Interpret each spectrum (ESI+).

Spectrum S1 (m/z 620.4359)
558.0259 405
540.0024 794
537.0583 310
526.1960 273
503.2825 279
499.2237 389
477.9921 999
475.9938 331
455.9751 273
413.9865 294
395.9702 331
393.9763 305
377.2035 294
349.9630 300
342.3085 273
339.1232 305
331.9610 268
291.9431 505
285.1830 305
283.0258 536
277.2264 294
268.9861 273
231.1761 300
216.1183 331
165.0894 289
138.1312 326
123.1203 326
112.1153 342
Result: Ion formula probably C32H62NO10+. This scan alone may not settle the call. Much of the strong signal is not assigned to this ion. Eluted at 6.9 min.

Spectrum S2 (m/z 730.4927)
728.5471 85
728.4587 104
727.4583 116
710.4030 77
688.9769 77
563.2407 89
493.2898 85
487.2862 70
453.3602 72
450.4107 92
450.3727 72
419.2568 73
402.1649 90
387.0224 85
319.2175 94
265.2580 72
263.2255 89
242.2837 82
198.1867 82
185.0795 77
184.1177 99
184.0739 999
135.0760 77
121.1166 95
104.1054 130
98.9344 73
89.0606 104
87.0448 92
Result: By mass alone: 89.0606 C4H9O2+, 87.0448 C4H7O2+. Eluted at 7.4 min.

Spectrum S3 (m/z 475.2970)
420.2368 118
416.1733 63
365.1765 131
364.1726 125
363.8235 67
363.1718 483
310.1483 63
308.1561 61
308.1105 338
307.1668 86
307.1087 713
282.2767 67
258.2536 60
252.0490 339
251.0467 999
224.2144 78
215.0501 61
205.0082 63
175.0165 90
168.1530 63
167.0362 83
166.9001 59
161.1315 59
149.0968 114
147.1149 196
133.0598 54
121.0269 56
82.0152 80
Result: Ion formula probably C28H44O4P+. Class: Organic phosphoric acids and derivatives. Estimated probability 0.81. Eluted at 8.3 min.
Peak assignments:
- 149.0968 = C10H13O+
- 161.1315 = C12H17+
- 251.0467 = C12H12O4P+
- 307.1087 = C16H20O4P+
- 363.1718 = C20H28O4P+
Structure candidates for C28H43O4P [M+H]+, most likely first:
- CC(C)(C)CC(C)(C)c1ccc(OP(=O)(O)Oc2ccc(C(C)(C)CC(C)(C)C)cc2)cc1 0.26
- bis(4-tert-butylphenyl) 2-ethylhexyl phosphate, CCCCC(CC)COP(=O)(Oc1ccc(C(C)(C)C)cc1)Oc1ccc(C(C)(C)C)cc1 0.07
- bis(2,4-ditert-butylphenyl) hydrogen phosphate, CC(C)(C)c1ccc(OP(=O)(O)Oc2ccc(C(C)(C)C)cc2C(C)(C)C)c(C(C)(C)C)c1 0.05
- bis(4-octylphenyl) hydrogen phosphate, CCCCCCCCc1ccc(OP(=O)(O)Oc2ccc(CCCCCCCC)cc2)cc1 0.05
- other 0.57

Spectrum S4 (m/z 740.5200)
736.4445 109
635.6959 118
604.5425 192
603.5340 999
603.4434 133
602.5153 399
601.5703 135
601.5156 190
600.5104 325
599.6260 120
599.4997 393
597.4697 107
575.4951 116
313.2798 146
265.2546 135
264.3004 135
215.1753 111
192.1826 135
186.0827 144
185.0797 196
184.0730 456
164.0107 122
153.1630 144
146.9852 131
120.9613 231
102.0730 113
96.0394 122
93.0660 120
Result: Ion formula probably C41H75NO8P+. Class: Glycerophospholipids. Estimated probability 0.73. Eluted at 8.7 min.
Peak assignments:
- 146.9852 = C4H4O4P+
- 153.1630 = C11H21+
- 164.0107 = C4H7NO4P+
- 184.0730 = C5H15NO4P+
- 185.0797 = C9H13O4+
- 265.2546 = C18H33O+
- 599.4997 = C39H67O4+
- 600.5104 = C35H71NO4P+
- 602.5153 = C38H68NO4+
- 603.5340 = C39H71O4+

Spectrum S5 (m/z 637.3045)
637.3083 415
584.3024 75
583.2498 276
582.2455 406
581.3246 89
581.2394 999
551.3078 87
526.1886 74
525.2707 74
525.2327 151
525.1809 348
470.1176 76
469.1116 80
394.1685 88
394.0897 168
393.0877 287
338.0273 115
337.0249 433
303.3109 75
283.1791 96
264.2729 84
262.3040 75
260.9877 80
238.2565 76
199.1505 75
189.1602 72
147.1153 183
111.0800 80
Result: Ion formula probably C33H51O8P2+. Estimated probability 0.58. Eluted at 8.7 min.
Peak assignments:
- 111.0800 = C7H11O+
- 260.9877 = C12H7O3P2+
- 393.0877 = C15H23O8P2+
- 525.1809 = C25H35O8P2+
- 525.2327 = C30H39O4P2+
- 551.3078 = C30H49O5P2+ (C3H2O3 lost)
- 581.2394 = C29H43O8P2+ (C4H8 lost)
- 637.3083 = C33H51O8P2+ precursor
Structure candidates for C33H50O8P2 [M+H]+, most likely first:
- CC(C)(C)c1ccc(OP2(=O)OCC3(CO2)COP(=O)(Oc2ccc(C(C)(C)C)cc2C(C)(C)C)OC3)c(C(C)(C)C)c1 0.47
- other 0.53

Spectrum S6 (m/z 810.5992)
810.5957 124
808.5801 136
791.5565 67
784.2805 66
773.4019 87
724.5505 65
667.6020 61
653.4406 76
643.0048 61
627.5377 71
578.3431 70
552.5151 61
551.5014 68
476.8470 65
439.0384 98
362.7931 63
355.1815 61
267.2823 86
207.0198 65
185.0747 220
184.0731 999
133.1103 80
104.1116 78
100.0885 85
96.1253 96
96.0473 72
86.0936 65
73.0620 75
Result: Likely formula C46H84NO8P ([M+H]+, ion C46H85NO8P+). Class: Glycerophospholipids. Estimated probability 0.79. Eluted at 7.9 min.
Peak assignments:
- 184.0731 = C5H15NO4P+
- 207.0198 = C10H8O3P+
- 551.5014 = C35H67O4+
- 552.5151 = C38H66NO+
- 627.5377 = C41H71O4+
- 667.6020 = C45H79O3+
- 810.5957 = C46H85NO8P+ precursor

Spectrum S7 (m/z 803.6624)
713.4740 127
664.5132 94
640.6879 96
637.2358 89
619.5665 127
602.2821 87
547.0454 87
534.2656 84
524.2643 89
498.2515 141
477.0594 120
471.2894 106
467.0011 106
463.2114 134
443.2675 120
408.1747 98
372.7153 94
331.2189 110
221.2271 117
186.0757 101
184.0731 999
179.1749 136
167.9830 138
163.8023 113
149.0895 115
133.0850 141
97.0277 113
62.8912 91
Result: Ion formula probably C45H92N2O7P+. Estimated probability 0.57. Eluted at 6.9 min.
Peak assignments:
- 97.0277 = C5H5O2+
- 184.0731 = C5H15NO4P+
- 221.2271 = C16H29+

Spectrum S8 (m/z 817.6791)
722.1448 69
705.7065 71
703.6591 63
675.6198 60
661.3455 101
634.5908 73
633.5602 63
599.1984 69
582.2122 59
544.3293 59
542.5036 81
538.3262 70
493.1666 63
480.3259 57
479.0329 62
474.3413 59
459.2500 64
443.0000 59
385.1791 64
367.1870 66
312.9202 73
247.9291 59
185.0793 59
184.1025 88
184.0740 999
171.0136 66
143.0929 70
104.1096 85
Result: Likely the lipid PC O-38:2 (C46H90NO7P, [M+NH4]+). Estimated probability 0.74. Eluted at 6.8 min.
Peak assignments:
- 184.0740 = C5H15NO4P+
- 633.5602 = C37H78O5P+

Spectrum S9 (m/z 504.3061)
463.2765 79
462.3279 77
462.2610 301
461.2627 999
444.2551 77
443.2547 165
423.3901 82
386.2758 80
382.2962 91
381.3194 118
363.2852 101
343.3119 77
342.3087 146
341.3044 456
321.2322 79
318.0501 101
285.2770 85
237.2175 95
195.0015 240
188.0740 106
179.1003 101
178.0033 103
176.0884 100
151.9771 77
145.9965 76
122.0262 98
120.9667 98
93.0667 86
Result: Likely the lipid LPE 18:0 (C23H48NO7P, [M+Na]+). Estimated probability 0.81. Eluted at 7.4 min.
Peak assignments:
- 145.9965 = C2H6NNaO3P+
- 195.0015 = C3H9NaO6P+
- 237.2175 = C14H30NaO+
- 285.2770 = C18H37O2+
- 341.3044 = C21H41O3+
- 363.2852 = C21H40NaO3+
- 443.2547 = C21H41NaO6P+ (C2H7NO lost)
- 461.2627 = C21H43NaO7P+ (C2H5N lost)
- 462.2610 = C20H42NNaO7P+ (C3H6 lost)
- 463.2765 = C21H45NaO7P+ (C2H3N lost)

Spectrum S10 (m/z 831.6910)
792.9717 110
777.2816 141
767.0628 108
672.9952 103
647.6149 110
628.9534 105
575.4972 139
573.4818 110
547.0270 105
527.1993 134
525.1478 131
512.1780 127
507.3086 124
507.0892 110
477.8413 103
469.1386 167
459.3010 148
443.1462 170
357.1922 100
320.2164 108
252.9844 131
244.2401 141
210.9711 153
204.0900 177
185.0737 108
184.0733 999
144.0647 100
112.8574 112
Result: Ion formula probably C47H96N2O7P+. This scan alone may not settle the call. Eluted at 6.6 min.

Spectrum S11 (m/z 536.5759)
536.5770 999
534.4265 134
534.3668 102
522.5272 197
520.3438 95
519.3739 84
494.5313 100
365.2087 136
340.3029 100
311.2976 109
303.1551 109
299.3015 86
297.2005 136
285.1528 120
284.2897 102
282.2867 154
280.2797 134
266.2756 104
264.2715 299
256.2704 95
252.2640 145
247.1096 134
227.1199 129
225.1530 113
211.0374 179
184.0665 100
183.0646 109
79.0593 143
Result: Ion formula probably C36H74NO+. Much of the strong signal is not assigned to this ion. Eluted at 8.6 min.

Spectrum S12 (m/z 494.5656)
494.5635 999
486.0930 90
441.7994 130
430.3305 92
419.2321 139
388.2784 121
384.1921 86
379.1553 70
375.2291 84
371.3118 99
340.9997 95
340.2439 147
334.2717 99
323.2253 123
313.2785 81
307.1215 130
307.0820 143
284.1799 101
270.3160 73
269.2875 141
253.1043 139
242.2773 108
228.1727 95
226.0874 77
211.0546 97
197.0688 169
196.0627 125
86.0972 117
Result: Ion formula probably C34H72N+. This scan alone may not settle the call. Much of the strong signal is not assigned to this ion. Eluted at 8.5 min.

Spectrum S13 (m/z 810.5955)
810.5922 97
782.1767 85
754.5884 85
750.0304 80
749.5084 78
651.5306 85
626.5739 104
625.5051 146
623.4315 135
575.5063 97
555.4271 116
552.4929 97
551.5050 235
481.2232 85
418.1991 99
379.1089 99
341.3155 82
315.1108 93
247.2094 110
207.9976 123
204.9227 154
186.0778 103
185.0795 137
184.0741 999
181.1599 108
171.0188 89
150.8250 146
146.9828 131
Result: A weak lead: PC 38:4, C46H84NO8P, [M+H]+. Estimated probability 0.64. Eluted at 7.6 min.
Peak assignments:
- 146.9828 = C4H4O4P+
- 181.1599 = C12H21O+
- 184.0741 = C5H15NO4P+
- 551.5050 = C35H67O4+
- 575.5063 = C37H67O4+
- 810.5922 = C46H85NO8P+ precursor

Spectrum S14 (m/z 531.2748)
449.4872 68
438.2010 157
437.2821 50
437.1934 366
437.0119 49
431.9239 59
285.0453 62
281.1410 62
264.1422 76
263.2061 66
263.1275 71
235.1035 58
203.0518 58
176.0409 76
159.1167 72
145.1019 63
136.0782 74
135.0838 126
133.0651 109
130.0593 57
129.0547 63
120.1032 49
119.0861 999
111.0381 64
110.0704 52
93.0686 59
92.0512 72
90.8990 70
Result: By mass alone: 159.1167 C12H15+, 145.1019 C11H13+, 119.0861 C9H11+. Eluted at 6.1 min.

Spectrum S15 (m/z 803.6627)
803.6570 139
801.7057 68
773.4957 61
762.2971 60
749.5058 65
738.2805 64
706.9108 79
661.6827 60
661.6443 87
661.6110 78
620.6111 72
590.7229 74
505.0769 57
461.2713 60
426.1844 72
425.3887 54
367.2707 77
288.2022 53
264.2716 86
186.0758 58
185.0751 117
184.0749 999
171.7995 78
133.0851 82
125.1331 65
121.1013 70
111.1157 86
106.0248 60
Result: Likely the lipid SM 40:0;O4 (C45H93N2O8P, [M+H-H2O]+). Estimated probability 0.74. Eluted at 7.5 min.
Peak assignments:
- 111.1157 = C8H15+
- 121.1013 = C9H13+
- 125.1331 = C9H17+
- 620.6111 = C44H78N+
- 803.6570 = C45H92N2O7P+ precursor

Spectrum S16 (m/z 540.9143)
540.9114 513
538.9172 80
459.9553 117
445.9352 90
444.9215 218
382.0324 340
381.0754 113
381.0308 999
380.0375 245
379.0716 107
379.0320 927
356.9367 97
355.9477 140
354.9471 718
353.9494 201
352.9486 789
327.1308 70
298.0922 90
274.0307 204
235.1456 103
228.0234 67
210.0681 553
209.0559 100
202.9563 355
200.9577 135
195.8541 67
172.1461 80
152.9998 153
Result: Unknown. Eluted at 5.1 min.

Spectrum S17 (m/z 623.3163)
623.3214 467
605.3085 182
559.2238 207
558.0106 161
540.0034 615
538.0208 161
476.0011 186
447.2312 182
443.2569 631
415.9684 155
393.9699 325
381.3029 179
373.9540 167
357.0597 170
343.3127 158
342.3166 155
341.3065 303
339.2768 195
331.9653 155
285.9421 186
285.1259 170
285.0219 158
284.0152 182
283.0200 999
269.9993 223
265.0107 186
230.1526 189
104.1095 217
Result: Ion formula C27H53NaO12P+; adduct and structure open. This scan alone may not settle the call. Eluted at 7.1 min.

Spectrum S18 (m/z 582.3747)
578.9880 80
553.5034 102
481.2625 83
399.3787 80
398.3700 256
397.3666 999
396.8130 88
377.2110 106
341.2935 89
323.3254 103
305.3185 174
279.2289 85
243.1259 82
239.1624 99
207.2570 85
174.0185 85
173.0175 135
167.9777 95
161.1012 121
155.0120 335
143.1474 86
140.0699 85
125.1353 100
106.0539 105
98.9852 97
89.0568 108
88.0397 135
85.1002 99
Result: A weak lead: LPS 22:0, C28H56NO9P, [M+H]+. Estimated probability 0.65. Eluted at 8.8 min.
Peak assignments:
- 85.1002 = C6H13+
- 88.0397 = C3H6NO2+
- 98.9852 = H4O4P+
- 140.0699 = C7H10NO2+
- 239.1624 = C14H23O3+
- 305.3185 = C22H41+
- 377.2110 = C18H34O6P+
- 397.3666 = C25H49O3+

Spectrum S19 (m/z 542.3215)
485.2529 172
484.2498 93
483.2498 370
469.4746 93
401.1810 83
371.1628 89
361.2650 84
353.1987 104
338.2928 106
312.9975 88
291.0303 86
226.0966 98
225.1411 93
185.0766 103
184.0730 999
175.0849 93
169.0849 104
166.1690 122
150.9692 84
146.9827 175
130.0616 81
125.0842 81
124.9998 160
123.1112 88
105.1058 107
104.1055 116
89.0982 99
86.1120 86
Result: Ion formula probably C26H50NNaO7P+. Estimated probability 0.50. Eluted at 6.5 min.
Peak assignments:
- 130.0616 = C7H9NNa+
- 146.9827 = C2H5NaO4P+
- 483.2498 = C23H41NaO7P+ (C3H9N lost)

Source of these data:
Study organism: Homo sapiens
MS platform: maXis
Study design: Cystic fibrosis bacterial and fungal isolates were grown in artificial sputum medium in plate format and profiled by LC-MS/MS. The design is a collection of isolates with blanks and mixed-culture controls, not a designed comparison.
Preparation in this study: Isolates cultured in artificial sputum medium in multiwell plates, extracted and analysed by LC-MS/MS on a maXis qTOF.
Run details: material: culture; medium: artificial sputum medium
Project: CF Strains ASM Media
